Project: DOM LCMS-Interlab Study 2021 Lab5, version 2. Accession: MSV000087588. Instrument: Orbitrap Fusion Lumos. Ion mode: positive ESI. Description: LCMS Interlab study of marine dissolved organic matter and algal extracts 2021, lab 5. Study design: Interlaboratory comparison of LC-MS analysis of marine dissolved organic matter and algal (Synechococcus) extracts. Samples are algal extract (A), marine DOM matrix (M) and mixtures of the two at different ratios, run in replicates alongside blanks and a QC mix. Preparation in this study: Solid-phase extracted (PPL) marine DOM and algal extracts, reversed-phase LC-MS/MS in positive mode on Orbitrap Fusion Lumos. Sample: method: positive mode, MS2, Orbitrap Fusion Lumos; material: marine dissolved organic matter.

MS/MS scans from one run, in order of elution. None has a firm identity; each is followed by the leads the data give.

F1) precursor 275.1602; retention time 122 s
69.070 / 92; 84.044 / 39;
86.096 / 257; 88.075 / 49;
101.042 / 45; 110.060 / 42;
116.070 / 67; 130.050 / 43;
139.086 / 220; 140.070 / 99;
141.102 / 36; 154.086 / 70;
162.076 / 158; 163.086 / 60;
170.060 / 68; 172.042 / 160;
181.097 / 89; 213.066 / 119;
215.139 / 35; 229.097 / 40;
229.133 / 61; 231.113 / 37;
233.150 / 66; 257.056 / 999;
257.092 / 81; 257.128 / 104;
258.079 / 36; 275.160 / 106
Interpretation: Likely formula C12H22N2O5 ([M+H]+, ion C12H23N2O5+).

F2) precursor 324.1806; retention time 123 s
98.060 / 11 C5H8NO+; 122.060 / 19 C7H8NO+;
138.055 / 14 C7H8NO2+ (C10H18O3 lost); 151.086 / 12;
164.070 / 16 C9H10NO2+ (C8H16O3 lost); 180.101 / 11 C10H14NO2+ (C7H12O3 lost);
192.138 / 13 C12H18NO+ (C5H8O4 lost); 206.117 / 11 C12H16NO2+ (C5H10O3 lost);
232.096 / 16; 234.112 / 12 C13H16NO3+ (C4H10O2 lost);
250.106 / 11 C13H16NO4+ (C4H10O lost); 260.091 / 14;
260.127 / 11 C15H18NO3+ (C2H8O2 lost); 262.106 / 10 C14H16NO4+ (C3H10O lost);
264.122 / 15 C14H18NO4+ (C3H8O lost); 264.159 / 16 C15H22NO3+ (C2H4O2 lost);
278.101 / 18; 278.138 / 14 C15H20NO4+ (C2H6O lost);
288.086 / 11; 288.122 / 11;
296.149 / 11 C15H22NO5+ (C2H4 lost); 306.097 / 20;
306.113 / 16; 306.133 / 31;
306.169 / 34 C17H24NO4+ (H2O lost); 307.092 / 11;
307.128 / 31; 324.180 / 999 precursor
Interpretation: Likely formula C17H25NO5 ([M+H]+, ion C17H26NO5+).

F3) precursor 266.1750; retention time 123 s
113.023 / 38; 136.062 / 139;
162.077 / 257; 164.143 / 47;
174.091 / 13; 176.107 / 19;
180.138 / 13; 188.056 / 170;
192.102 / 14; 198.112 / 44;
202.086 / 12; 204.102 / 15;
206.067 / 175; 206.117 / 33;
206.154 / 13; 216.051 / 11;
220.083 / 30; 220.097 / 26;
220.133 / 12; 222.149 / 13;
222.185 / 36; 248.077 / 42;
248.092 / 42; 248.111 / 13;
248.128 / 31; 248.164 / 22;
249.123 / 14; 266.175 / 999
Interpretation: Ion formula C15H24NO3+; adduct and structure open. This scan alone may not settle the call.

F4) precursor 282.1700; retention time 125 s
134.096 / 24 C9H12N+ (C6H12O4 lost); 151.075 / 13 C9H11O2+ (C6H13NO2 lost);
176.106 / 10 C11H14NO+ (C4H10O3 lost); 178.086 / 16 C10H12NO2+ (C5H12O2 lost);
182.117 / 21 C10H16NO2+ (C5H8O2 lost); 194.080 / 10 C10H12NO3+ (C5H12O lost);
194.117 / 16 C11H16NO2+ (C4H8O2 lost); 194.136 / 12;
204.102 / 10 C12H14NO2+ (C3H10O2 lost); 208.133 / 16 C12H18NO2+ (C3H6O2 lost);
218.081 / 10; 218.117 / 10 C13H16NO2+ (C2H8O2 lost);
218.153 / 11 C14H20NO+ (CH2O2 + H2O lost); 220.133 / 9 C13H18NO2+ (C2H6O2 lost);
222.095 / 11; 222.112 / 13 C12H16NO3+ (C3H8O lost);
222.148 / 17 C13H20NO2+ (C2H4O2 lost); 224.091 / 11 C11H14NO4+ (C4H10 lost);
236.091 / 12; 236.127 / 25 C13H18NO3+ (C2H6O lost);
236.164 / 11 C14H22NO2+ (CH2O2 lost); 237.122 / 14;
246.111 / 12; 264.086 / 30;
264.122 / 42; 264.141 / 13;
264.159 / 64 C15H22NO3+ (H2O lost); 282.169 / 999 precursor
Interpretation: Likely formula C15H23NO4 ([M+H]+, ion C15H24NO4+).
Ranked candidates for C15H23NO4 [M+H]+: 11-azaartemisinin, CC1CCC2C(C)C(O)=NC3OC4(C)CCC1C32OO4 (0.18); ethyl 4-[bis(2-hydroxypropyl)amino]benzoate, CCOC(=O)c1ccc(N(CC(C)O)CC(C)O)cc1 (0.04); CC1CCC2CC(=O)N(C)C3OC4(C)CCC1C23OO4 (0.04); other (0.74)

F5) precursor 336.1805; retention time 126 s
70.065 / 16 C4H8N+; 84.080 / 9 C5H10N+;
86.096 / 13 C5H12N+; 98.060 / 10 C5H8NO+;
99.044 / 9 C5H7O2+; 110.059 / 11 C6H8NO+;
111.043 / 12 C6H7O2+; 116.070 / 14 C5H10NO2+;
124.075 / 12 C7H10NO+; 126.054 / 12 C6H8NO2+;
136.075 / 10 C8H10NO+; 186.075 / 17 C8H12NO4+ (C10H14O lost);
272.127 / 9 C16H18NO3+ (C2H8O2 lost); 273.123 / 13;
276.122 / 13 C15H18NO4+ (C3H8O lost); 278.138 / 10 C15H20NO4+ (C3H6O lost);
290.100 / 16; 290.138 / 12 C16H20NO4+ (C2H6O lost);
291.133 / 18; 292.189 / 12 C17H26NO3+ (CO2 lost);
304.155 / 10 C17H22NO4+ (CH4O lost); 308.111 / 12;
318.096 / 24; 318.133 / 24;
318.147 / 17; 318.170 / 27 C18H24NO4+ (H2O lost);
319.127 / 30; 336.179 / 999 precursor
Interpretation: Likely formula C18H25NO5 ([M+H]+, ion C18H26NO5+).

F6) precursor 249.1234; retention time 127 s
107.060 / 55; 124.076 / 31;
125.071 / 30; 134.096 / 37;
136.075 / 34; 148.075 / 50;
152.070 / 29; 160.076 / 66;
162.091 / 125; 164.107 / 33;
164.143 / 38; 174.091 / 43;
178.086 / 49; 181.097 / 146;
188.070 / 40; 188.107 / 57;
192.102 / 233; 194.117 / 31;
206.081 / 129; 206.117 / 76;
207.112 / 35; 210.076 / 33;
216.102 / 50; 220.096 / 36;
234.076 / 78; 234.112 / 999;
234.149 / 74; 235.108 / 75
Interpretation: Ion formula C13H17N2O3+; adduct and structure open. This scan alone may not settle the call.

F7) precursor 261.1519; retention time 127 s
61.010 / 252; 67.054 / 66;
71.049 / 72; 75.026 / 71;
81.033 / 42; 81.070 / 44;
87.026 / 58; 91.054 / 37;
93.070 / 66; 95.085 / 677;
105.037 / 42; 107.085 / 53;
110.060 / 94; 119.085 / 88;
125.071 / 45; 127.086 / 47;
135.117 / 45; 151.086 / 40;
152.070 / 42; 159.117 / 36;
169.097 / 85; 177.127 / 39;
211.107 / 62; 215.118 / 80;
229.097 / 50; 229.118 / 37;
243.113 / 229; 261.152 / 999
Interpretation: Small ions: 95.085 C7H11+, 81.070 C6H9+, 71.049 C4H7O+, 67.054 C5H7+.

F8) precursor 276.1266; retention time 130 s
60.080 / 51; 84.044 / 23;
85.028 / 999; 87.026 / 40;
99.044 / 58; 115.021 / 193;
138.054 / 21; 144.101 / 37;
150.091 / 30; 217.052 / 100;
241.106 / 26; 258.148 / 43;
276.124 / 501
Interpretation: Precursor loses C3H9N to 217.052. Formula candidates: C12H22NO4S+ 0.84. If right, neutral C12H21NO4S, [M+H]+. If C12H22NO4S+: assigned ions: 217.052 C9H13O4S+, 115.021 C5H7OS+, 99.044 C5H7O2+, 85.028 C4H5O2+, 60.080 C3H10N+.

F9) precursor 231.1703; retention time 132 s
55.054 / 84 C4H7+ (C7H16N2O3 lost); 72.081 / 999 C4H10N+ (C7H13NO3 lost);
86.096 / 393 C5H12N+ (C6H11NO3 lost); 95.085 / 43 C7H11+ (C4H12N2O3 lost);
132.102 / 60 C6H14NO2+ (C5H9NO lost); 146.060 / 39;
159.104 / 71; 171.104 / 32;
172.088 / 29; 173.120 / 62;
174.115 / 28; 174.128 / 69;
185.096 / 31; 186.091 / 42;
186.128 / 275; 187.135 / 29;
188.107 / 34; 188.131 / 70;
188.143 / 234; 189.102 / 36;
190.122 / 40; 202.122 / 108;
203.118 / 28; 203.154 / 67;
213.102 / 29; 213.139 / 31;
214.086 / 26; 214.122 / 345
Interpretation: Likely formula C11H22N2O3 ([M+H]+, ion C11H23N2O3+). Likely class: Carboxylic acids and derivatives.
Ranked candidates for C11H22N2O3 [M+H]+: Valylleucine, CC(C)CC(NC(=O)C(N)C(C)C)C(=O)O (0.13); other (0.87)

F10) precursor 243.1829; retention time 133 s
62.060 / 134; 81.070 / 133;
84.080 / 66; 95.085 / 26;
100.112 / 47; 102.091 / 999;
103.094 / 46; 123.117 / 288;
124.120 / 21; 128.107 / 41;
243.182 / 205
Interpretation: Small ions: 123.117 C9H15+, 102.091 C5H12NO+, 84.080 C5H10N+, 81.070 C6H9+, 62.060 C2H8NO+.

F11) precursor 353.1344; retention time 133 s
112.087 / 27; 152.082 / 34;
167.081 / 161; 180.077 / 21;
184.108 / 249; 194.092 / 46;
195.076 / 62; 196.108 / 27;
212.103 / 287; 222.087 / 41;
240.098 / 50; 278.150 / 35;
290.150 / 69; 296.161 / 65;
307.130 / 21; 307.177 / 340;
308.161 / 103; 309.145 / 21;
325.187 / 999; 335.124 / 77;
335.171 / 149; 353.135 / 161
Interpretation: Tentative composition C16H21N2O7+. This scan alone may not settle the call.

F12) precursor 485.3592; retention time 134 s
70.065 / 24 C4H8N+; 72.081 / 21;
84.044 / 29 C4H6NO+; 84.080 / 24 C5H10N+;
102.091 / 538 C5H12NO+; 111.044 / 21;
123.116 / 42 C9H15+; 128.107 / 35 C7H14NO+;
138.055 / 21; 146.081 / 23 C6H12NO3+;
184.169 / 34 C11H22NO+; 240.097 / 22;
302.196 / 124 C15H28NO5+ (C11H21NO lost); 368.157 / 28;
387.108 / 26; 405.081 / 30;
415.104 / 21; 433.112 / 24;
449.120 / 21; 449.154 / 26;
450.105 / 27; 451.086 / 27;
451.123 / 33; 467.129 / 43;
467.166 / 33; 468.149 / 22;
469.096 / 29; 485.358 / 999 precursor
Interpretation: Tentatively CC1(C)CC(OC(=O)CCC(=O)OC2CC(C)(C)N(CCO)C(C)(C)C2)CC(C)(C)N1CCO (C26H48N2O6, [M+H]+). This scan alone may not settle the call.
Ranked candidates for C26H48N2O6 [M+H]+: CC1(C)CC(OC(=O)CCC(=O)OC2CC(C)(C)N(CCO)C(C)(C)C2)CC(C)(C)N1CCO (0.66); CCON1C(C)(C)CC(OC(=O)CCC(=O)OC2CC(C)(C)N(OCC)C(C)(C)C2)CC1(C)C (0.04); other (0.30)

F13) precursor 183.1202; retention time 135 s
55.054 / 34; 56.942 / 35;
67.054 / 102 C5H7+ (C6H12S lost); 69.070 / 60 C5H9+ (C6H10S lost);
79.054 / 64 C6H7+ (C5H12S lost); 81.070 / 225 C6H9+ (C5H10S lost);
85.010 / 37; 87.026 / 618 C4H7S+ (C7H12 lost);
91.054 / 50 C7H7+ (C4H12S lost); 93.070 / 253 C7H9+ (C4H10S lost);
95.049 / 76; 95.085 / 85 C7H11+ (C4H8S lost);
99.026 / 34; 101.042 / 205 C5H9S+ (C6H10 lost);
107.085 / 55 C8H11+ (C3H8S lost); 113.042 / 64 C6H9S+ (C5H10 lost);
113.963 / 158; 115.057 / 27;
121.101 / 23; 127.057 / 978 C7H11S+ (C4H8 lost);
131.974 / 39; 149.132 / 41 C11H17+ (H2S lost);
151.039 / 22; 183.120 / 999 precursor
Interpretation: Tentative composition C11H19S+.

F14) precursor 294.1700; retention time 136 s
83.060 / 21; 84.044 / 29 C4H6NO+;
96.080 / 15 C6H10N+ (C10H14O4 lost); 98.060 / 18 C5H8NO+ (C11H16O3 lost);
112.075 / 21 C6H10NO+ (C10H14O3 lost); 120.080 / 52 C8H10N+ (C8H14O4 lost);
126.055 / 18 C6H8NO2+ (C10H16O2 lost); 141.054 / 20 C7H9O3+ (C9H15NO lost);
166.086 / 30 C9H12NO2+ (C7H12O2 lost); 169.049 / 19 C8H9O4+ (C8H15N lost);
182.081 / 15 C9H12NO3+ (C7H12O lost); 189.065 / 14;
201.065 / 55; 220.132 / 18 C13H18NO2+ (C3H6O2 lost);
230.153 / 19 C15H20NO+ (CH2O2 + H2O lost); 231.112 / 18;
234.148 / 17 C14H20NO2+ (C2H4O2 lost); 244.117 / 19;
248.091 / 16; 248.127 / 16 C14H18NO3+ (C2H6O lost);
248.164 / 25 C15H22NO2+ (CH2O2 lost); 262.128 / 38;
276.085 / 21; 276.122 / 42;
276.135 / 19 C16H20O4+•; 276.159 / 49 C16H22NO3+ (H2O lost);
277.118 / 31; 294.169 / 999 precursor
Interpretation: Tentative composition C16H24NO4+.

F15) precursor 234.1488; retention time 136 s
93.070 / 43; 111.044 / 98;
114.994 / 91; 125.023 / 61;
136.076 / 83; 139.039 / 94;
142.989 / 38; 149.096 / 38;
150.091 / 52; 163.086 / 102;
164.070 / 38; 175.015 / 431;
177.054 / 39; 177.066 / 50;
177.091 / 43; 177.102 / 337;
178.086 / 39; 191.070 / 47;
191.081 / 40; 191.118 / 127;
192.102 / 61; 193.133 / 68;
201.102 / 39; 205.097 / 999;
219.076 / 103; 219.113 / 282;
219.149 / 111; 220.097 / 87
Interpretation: Small ions: 150.091 C9H12NO+, 136.076 C8H10NO+, 111.044 C6H7O2+.
